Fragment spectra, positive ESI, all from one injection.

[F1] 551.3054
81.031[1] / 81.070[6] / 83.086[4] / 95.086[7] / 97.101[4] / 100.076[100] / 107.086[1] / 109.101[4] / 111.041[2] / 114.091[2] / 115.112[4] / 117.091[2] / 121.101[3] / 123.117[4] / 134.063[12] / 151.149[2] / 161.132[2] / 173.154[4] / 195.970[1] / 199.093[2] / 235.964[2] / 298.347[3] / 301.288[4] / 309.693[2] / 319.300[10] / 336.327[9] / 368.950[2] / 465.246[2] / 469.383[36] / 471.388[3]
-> By mass alone: 100.076 C5H10NO+, 95.086 C7H11+, 81.070 C6H9+. Retention time: 748 s.

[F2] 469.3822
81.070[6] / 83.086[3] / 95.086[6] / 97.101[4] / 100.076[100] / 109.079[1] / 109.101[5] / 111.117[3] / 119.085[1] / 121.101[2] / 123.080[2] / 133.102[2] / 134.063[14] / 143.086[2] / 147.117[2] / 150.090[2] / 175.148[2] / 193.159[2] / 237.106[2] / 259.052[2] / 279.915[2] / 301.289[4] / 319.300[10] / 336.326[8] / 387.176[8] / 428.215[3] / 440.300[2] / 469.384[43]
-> By mass alone: 100.076 C5H10NO+, 95.086 C7H11+, 81.070 C6H9+. Tentative formulas, best first: C27H53N2O2S+, score 0.44. Retention time: 727 s.

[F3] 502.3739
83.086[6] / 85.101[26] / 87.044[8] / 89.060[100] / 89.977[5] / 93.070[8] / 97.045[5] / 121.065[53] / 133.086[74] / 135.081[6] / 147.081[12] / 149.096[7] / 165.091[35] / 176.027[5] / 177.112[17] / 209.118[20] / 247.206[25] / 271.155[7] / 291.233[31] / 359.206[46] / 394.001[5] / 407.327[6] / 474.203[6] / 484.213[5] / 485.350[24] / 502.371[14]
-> Fragments: 359.206 C18H31O7+, 247.206 C17H27O+, 209.118 C12H17O3+, 165.091 C10H13O2+, 121.065 C8H9O+, 85.101 C6H13+. Tentatively CCCCCCCCCc1ccc(OCCOCCOCCOCCOCCOCCO)cc1 or a related isomer (C27H48O7, [M+NH4]+). Estimated probability 0.51. Retention time: 755 s.
Ranked candidates for C27H48O7 [M+NH4]+: CCCCCCC(C)(C)c1ccc(OCCOCCOCCOCCOCCOCCO)cc1, p=0.21; CCCCCCCCCc1ccc(OCCOCCOCCOCCOCCOCCO)cc1, p=0.14; none of these, p=0.65

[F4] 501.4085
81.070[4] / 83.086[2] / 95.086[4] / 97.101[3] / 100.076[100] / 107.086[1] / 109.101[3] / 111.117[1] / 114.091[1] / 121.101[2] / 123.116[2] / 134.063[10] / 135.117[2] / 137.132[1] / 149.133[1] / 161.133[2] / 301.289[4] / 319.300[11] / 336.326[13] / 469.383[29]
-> Mass differences fit CH4O to 469.383. Tentative formulas, best first: C28H57N2O3S+, score 0.55. If right, neutral C28H56N2O3S, [M+H]+. Under C28H57N2O3S+: fragments: 469.383 C27H53N2O2S+, 100.076 C5H10NO+. Retention time: 727 s.

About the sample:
MS platform: Q Exactive
Study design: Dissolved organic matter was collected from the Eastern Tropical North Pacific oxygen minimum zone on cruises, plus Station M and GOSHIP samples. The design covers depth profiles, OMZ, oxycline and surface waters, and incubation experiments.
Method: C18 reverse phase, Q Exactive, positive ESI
Run type: blank
Dataset: Lab ETNP 2017 and 2018
Accession: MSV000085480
